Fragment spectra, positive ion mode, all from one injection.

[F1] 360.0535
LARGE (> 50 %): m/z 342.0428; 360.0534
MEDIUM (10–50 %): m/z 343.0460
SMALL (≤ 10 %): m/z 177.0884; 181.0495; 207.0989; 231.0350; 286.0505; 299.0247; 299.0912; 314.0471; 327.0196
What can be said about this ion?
Likely formula C17H13NO6S ([M+H]+, ion C17H14NO6S+). (p = 0.74). tR 293 s.
Peaks: 342.0428 C17H12NO5S+ | 360.0534 C17H14NO6S+ precursor

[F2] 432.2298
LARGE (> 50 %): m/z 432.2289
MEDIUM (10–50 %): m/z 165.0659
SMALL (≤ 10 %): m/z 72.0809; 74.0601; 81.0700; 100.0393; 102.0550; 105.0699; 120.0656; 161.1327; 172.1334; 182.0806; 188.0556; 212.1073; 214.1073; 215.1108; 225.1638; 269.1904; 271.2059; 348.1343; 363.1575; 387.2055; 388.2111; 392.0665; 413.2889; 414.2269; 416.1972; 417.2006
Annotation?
[M+H]+ of C26H29N3O3; a weak lead is 6-epi-stephacidin A, CC1(C)C=Cc2c(ccc3c4c([nH]c23)C(C)(C)C2CC35CCCN3C(=O)C2(C4)NC5=O)O1 or something close to it. A better scan would help confirm this. (p = 0.56). tR 300 s.
Peaks: 72.0809 C4H10N+ | 74.0601 C3H8NO+ | 81.0700 C6H9+ | 100.0393 C4H6NO2+ | 102.0550 C4H8NO2+ | 105.0699 C8H9+ | 120.0656 C4H10NO3+ | 161.1327 C12H17+ | 165.0659 C8H9N2O2+ | 172.1334 C9H18NO2+ | 182.0806 C9H12NO3+ | 212.1073 C14H14NO+ | 225.1638 C17H21+ | 269.1904 C19H25O+ | 348.1343 C20H18N3O3+ | 363.1575 C21H21N3O3+• | 387.2055 C25H27N2O2+ | 416.1972 C25H26N3O3+ | 432.2289 C26H30N3O3+ precursor
Possible structures for C26H29N3O3 [M+H]+ (probability): 6-epi-stephacidin A, CC1(C)C=Cc2c(ccc3c4c([nH]c23)C(C)(C)C2CC35CCCN3C(=O)C2(C4)NC5=O)O1, p=0.15 | none of these, p=0.85

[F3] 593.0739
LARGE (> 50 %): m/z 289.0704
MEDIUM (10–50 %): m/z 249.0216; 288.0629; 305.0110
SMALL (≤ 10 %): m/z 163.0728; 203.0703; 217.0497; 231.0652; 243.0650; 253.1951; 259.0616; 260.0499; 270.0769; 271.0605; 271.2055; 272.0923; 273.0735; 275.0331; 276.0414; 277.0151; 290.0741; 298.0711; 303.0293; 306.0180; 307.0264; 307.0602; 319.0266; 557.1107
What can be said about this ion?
Tentative formulas, best first: C21H25N2O14S2+ (score 0.10, explains 97%). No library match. tR 291 s.

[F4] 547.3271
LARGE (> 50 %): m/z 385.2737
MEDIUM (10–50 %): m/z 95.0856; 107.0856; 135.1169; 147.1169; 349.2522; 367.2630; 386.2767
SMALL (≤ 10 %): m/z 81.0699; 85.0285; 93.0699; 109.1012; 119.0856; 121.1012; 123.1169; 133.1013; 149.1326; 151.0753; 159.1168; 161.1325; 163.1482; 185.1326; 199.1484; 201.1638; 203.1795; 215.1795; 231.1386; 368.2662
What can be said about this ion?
Likely formula C31H46O8 ([M+H]+, ion C31H47O8+). (p = 0.85). tR 295 s.
Peaks: 81.0699 C6H9+ | 85.0285 C4H5O2+ | 93.0699 C7H9+ | 95.0856 C7H11+ | 107.0856 C8H11+ | 109.1012 C8H13+ | 119.0856 C9H11+ | 121.1012 C9H13+ | 123.1169 C9H15+ | 133.1013 C10H13+ | 135.1169 C10H15+ | 147.1169 C11H15+ | 149.1326 C11H17+ | 151.0753 C9H11O2+ | 159.1168 C12H15+ | 161.1325 C12H17+ | 163.1482 C12H19+ | 185.1326 C14H17+ | 199.1484 C15H19+ | 201.1638 C15H21+ | 203.1795 C15H23+ | 215.1795 C16H23+ | 231.1386 C15H19O2+ | 349.2522 C25H33O+ | 367.2630 C25H35O2+ | 385.2737 C25H37O3+

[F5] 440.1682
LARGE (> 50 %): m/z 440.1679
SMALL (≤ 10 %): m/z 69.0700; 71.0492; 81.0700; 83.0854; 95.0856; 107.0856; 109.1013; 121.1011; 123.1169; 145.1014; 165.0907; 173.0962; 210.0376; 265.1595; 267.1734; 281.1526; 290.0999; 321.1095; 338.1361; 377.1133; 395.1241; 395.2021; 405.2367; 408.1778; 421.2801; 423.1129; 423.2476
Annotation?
Best ion formula, uncertain: C22H27NNaO7+. (p = 0.59). tR 299 s.
Peaks: 69.0700 C5H9+ | 71.0492 C4H7O+ | 81.0700 C6H9+ | 83.0854 C6H11+ | 95.0856 C7H11+ | 107.0856 C8H11+ | 109.1013 C8H13+ | 121.1011 C9H13+ | 123.1169 C9H15+ | 145.1014 C11H13+ | 165.0907 C10H13O2+ | 173.0962 C12H13O+ | 210.0376 C7H9NNaO5+ | 265.1595 C19H21O+ | 267.1734 C19H23O+ | 290.0999 C13H17NNaO5+ | 321.1095 C18H18NaO4+ | 338.1361 C18H21NNaO4+ | 440.1679 C22H27NNaO7+ precursor

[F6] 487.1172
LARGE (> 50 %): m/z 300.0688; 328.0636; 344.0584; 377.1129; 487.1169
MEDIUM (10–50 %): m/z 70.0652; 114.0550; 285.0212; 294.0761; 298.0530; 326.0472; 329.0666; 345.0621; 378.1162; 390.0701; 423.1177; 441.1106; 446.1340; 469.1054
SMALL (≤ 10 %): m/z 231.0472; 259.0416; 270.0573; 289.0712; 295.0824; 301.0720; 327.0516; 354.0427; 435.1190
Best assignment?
Likely iron adduct ion: FeC16H33NO10S+. (p = 0.54). tR 290 s.

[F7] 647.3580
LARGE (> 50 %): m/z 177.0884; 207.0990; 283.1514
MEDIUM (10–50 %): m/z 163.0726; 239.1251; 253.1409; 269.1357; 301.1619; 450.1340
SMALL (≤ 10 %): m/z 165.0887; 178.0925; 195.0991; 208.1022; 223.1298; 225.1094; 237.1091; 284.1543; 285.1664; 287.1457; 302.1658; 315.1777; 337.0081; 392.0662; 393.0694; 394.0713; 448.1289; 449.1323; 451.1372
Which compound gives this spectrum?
Best ion formula, uncertain: C24H47N12O9+. (p = 0.54). tR 299 s.
Peaks: 163.0726 C6H7N6+ | 177.0884 C7H9N6+ | 207.0990 C8H11N6O+ | 239.1251 C9H15N6O2+ | 253.1409 C10H17N6O2+ | 269.1357 C10H17N6O3+ | 283.1514 C11H19N6O3+ | 301.1619 C11H21N6O4+ | 315.1777 C12H23N6O4+ | 448.1289 C11H18N11O9+
Possible structures for C24H46N12O9 [M+H]+ (probability): COCN(COC)c1nc(NCOCNc2nc(N(COC)COC)nc(N(COC)COC)n2)nc(N(COC)COC)n1, p=0.33 | none of these, p=0.67

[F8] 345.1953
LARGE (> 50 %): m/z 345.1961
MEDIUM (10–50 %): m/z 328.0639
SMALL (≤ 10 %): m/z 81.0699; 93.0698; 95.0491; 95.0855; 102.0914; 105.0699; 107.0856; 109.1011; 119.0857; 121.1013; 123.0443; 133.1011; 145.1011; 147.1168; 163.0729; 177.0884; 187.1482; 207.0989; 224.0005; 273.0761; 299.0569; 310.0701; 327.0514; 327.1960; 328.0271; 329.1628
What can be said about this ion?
Fragments with one fitting formula: 147.1168 C11H15+, 145.1011 C11H13+, 133.1011 C10H13+, 123.0443 C7H7O2+, 121.1013 C9H13+, 119.0857 C9H11+, 109.1011 C8H13+, 107.0856 C8H11+, 105.0699 C8H9+, 102.0914 C5H12NO+, 95.0855 C7H11+, 95.0491 C6H7O+, 93.0698 C7H9+, 81.0699 C6H9+. No formula scored well. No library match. tR 291 s.

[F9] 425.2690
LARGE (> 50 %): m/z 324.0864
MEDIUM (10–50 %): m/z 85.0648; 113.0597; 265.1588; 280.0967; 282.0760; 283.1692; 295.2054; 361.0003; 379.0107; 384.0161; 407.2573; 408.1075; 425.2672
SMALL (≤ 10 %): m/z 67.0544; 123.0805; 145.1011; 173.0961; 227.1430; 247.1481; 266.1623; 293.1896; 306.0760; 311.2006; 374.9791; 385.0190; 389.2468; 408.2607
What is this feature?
Best ion formula, uncertain: C27H37O4+. Some main peaks are unassigned, so the spectrum may be mixed. tR 290 s.

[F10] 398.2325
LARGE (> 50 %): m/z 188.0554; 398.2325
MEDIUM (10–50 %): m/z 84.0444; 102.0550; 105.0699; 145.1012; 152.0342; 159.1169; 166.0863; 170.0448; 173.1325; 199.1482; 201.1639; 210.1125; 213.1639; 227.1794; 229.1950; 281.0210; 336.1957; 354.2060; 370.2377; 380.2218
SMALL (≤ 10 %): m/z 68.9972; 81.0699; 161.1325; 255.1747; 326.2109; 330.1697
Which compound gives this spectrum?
Likely formula C24H31NO4 ([M+H]+, ion C24H32NO4+). (p = 0.92). tR 292 s.
Peaks: 68.9972 C3HO2+ | 81.0699 C6H9+ | 84.0444 C4H6NO+ | 102.0550 C4H8NO2+ | 105.0699 C8H9+ | 145.1012 C11H13+ | 152.0342 C7H6NO3+ | 159.1169 C12H15+ | 161.1325 C12H17+ | 166.0863 C9H12NO2+ | 170.0448 C7H8NO4+ | 173.1325 C13H17+ | 199.1482 C15H19+ | 201.1639 C15H21+ | 210.1125 C11H16NO3+ | 213.1639 C16H21+ | 227.1794 C17H23+ | 229.1950 C17H25+ | 255.1747 C18H23O+ | 326.2109 C21H28NO2+ | 330.1697 C19H24NO4+ | 336.1957 C22H26NO2+ | 354.2060 C22H28NO3+ | 370.2377 C23H32NO3+ | 380.2218 C24H30NO3+ | 398.2325 C24H32NO4+ precursor
Possible structures for C24H31NO4 [M+H]+ (probability): Altercrasin E, CC=CC1C=C2C=CC3CC(C)CCC3C2(C)C(=O)C12C(=O)NC(C(C)O)C2=O, p=0.15 | CC=CC=CC1C=CC2CC(C)C=CC2C1(C)C(O)=C1C(=O)NC(C(C)O)C1=O (in silico), p=0.10 | none of these, p=0.75

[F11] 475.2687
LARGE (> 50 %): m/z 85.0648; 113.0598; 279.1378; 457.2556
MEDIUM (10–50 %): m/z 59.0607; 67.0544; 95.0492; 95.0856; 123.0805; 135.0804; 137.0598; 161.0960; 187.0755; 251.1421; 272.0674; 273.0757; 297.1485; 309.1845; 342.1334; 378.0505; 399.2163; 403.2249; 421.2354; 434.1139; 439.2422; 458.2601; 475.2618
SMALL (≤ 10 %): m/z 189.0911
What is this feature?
Composition C27H39O7+; not identified further. tR 296 s.

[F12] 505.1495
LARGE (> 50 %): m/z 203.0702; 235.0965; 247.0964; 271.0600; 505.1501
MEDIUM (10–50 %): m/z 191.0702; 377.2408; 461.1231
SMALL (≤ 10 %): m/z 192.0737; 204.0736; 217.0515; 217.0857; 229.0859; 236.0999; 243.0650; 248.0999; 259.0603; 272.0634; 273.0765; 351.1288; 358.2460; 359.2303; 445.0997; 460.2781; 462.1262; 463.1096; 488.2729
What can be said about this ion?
Best ion formula, uncertain: C28H25O9+. (p = 0.51). tR 291 s.
Peaks: 191.0702 C11H11O3+ | 203.0702 C12H11O3+ | 235.0965 C13H15O4+ | 247.0964 C14H15O4+ | 259.0603 C14H11O5+ | 271.0600 C15H11O5+ | 461.1231 C26H21O8+ | 505.1501 C28H25O9+ precursor

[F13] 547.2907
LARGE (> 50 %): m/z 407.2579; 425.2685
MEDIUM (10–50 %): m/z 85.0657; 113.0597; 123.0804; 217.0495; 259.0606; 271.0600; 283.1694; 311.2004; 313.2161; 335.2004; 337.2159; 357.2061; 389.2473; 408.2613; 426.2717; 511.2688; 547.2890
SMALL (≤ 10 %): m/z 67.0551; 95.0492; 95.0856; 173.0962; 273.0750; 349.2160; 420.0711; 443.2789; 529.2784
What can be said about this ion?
Best ion formula, uncertain: C30H43O9+. (p = 0.59). tR 290 s.
Peaks: 67.0551 C5H7+ | 85.0657 C5H9O+ | 95.0492 C6H7O+ | 95.0856 C7H11+ | 113.0597 C6H9O2+ | 123.0804 C8H11O+ | 173.0962 C12H13O+ | 217.0495 C12H9O4+ | 259.0606 C14H11O5+ | 271.0600 C15H11O5+ | 273.0750 C15H13O5+ | 283.1694 C19H23O2+ | 311.2004 C21H27O2+ | 313.2161 C21H29O2+ | 335.2004 C23H27O2+ | 337.2159 C23H29O2+ | 349.2160 C24H29O2+ | 357.2061 C22H29O4+ | 389.2473 C27H33O2+ | 407.2579 C27H35O3+ | 425.2685 C27H37O4+ | 443.2789 C27H39O5+ | 511.2688 C30H39O7+ | 529.2784 C30H41O8+ | 547.2890 C30H43O9+ precursor

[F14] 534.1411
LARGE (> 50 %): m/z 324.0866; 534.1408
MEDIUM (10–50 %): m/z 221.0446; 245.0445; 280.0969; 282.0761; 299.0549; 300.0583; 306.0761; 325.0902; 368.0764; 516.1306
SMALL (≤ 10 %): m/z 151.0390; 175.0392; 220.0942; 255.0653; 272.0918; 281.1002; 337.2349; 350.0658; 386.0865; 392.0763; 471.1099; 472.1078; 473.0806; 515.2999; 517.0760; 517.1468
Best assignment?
Likely formula C28H23NO10 ([M+H]+, ion C28H24NO10+). (p = 0.81). tR 297 s.
Peaks: 151.0390 C8H7O3+ | 175.0392 C10H7O3+ | 221.0446 C11H9O5+ | 245.0445 C13H9O5+ | 255.0653 C15H11O4+ | 272.0918 C15H14NO4+ | 280.0969 C17H14NO3+ | 282.0761 C16H12NO4+ | 299.0549 C16H11O6+ | 306.0761 C18H12NO4+ | 324.0866 C18H14NO5+ | 350.0658 C19H12NO6+ | 368.0764 C19H14NO7+ | 386.0865 C19H16NO8+ | 392.0763 C21H14NO7+ | 516.1306 C28H22NO9+ | 534.1408 C28H24NO10+ precursor

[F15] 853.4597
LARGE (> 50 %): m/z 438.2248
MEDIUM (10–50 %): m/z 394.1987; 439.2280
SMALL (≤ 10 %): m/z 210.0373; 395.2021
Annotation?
Best ion formula, uncertain: C48H66N2NaO10+. Another ion of the same compound would help confirm this. (p = 0.81). tR 302 s.
Peaks: 394.1987 C22H29NNaO4+ | 438.2248 C24H33NNaO5+

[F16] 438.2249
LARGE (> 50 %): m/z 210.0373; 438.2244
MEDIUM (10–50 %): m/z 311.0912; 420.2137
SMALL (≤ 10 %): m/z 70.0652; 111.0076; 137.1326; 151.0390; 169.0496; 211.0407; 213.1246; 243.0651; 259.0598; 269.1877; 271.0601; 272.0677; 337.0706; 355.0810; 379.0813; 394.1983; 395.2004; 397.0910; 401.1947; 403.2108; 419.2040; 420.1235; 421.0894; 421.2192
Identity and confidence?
Likely formula C24H33NO5 ([M+Na]+, ion C24H33NNaO5+). A better scan would help confirm this. (p = 0.87). tR 290 s.
Peaks: 169.0496 C8H9O4+ | 210.0373 C7H9NNaO5+ | 243.0651 C14H11O4+ | 259.0598 C14H11O5+ | 269.1877 C17H26NaO+ | 271.0601 C15H11O5+ | 272.0677 C15H12O5+• | 394.1983 C22H29NNaO4+ | 420.2137 C24H31NNaO4+ | 438.2244 C24H33NNaO5+ precursor

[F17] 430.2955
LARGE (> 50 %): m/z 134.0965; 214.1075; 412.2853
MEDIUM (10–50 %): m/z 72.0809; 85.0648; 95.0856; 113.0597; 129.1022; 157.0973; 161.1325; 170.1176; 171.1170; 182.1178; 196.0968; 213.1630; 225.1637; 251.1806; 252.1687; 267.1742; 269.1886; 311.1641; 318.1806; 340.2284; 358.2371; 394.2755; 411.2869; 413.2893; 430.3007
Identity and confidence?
Best ion formula, uncertain: C26H40NO4+. (p = 0.63). tR 293 s.
Peaks: 72.0809 C4H10N+ | 85.0648 C5H9O+ | 95.0856 C7H11+ | 113.0597 C6H9O2+ | 134.0965 C9H12N+ | 161.1325 C12H17+ | 170.1176 C9H16NO2+ | 171.1170 C13H15+ | 182.1178 C10H16NO2+ | 196.0968 C10H14NO3+ | 213.1630 C16H21+ | 214.1075 C10H16NO4+ | 225.1637 C17H21+ | 267.1742 C19H23O+ | 340.2284 C22H30NO2+ | 358.2371 C22H32NO3+ | 394.2755 C26H36NO2+ | 412.2853 C26H38NO3+
Possible structures for C26H39NO4 [M+H]+ (probability): CCC(C)c1c(O)c(C(=O)C2C3C(C)CC(C)CC3C=CC2C2(C)OC2C)c(O)n1C, p=0.18 | none of these, p=0.82

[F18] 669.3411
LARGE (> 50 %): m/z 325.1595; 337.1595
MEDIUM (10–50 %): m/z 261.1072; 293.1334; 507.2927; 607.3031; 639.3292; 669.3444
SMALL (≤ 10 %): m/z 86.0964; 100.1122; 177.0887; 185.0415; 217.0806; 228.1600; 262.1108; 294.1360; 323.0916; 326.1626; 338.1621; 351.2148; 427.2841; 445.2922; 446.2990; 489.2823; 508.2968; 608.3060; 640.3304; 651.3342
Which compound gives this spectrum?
Neutral losses: CH2O to 639.3292. Tentative formulas, best first: C33H53N2O10S+ (score 0.32, explains 90%). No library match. tR 296 s.

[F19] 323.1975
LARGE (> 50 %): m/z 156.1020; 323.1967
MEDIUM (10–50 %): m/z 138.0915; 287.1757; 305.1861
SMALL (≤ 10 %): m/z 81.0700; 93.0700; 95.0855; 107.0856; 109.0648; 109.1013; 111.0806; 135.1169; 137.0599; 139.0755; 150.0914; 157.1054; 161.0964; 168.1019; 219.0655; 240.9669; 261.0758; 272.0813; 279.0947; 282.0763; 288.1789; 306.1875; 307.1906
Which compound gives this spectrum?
Best ion formula, uncertain: C17H27N2O4+. (p = 0.82). tR 298 s.
Peaks: 81.0700 C6H9+ | 95.0855 C7H11+ | 109.0648 C7H9O+ | 137.0599 C8H9O2+ | 138.0915 C8H12NO+ | 150.0914 C9H12NO+ | 156.1020 C8H14NO2+ | 168.1019 C9H14NO2+ | 287.1757 C17H23N2O2+ | 305.1861 C17H25N2O3+ | 323.1967 C17H27N2O4+ precursor

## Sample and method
Organism or sample type: Alternaria
Mass spectrometer: Q Exactive
Preparation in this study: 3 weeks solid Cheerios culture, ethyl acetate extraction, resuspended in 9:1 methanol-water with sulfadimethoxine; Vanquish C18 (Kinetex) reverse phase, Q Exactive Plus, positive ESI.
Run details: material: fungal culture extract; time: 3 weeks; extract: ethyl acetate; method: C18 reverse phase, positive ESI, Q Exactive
Data set: Chemical and Genetic Fungal Diversity
Accession: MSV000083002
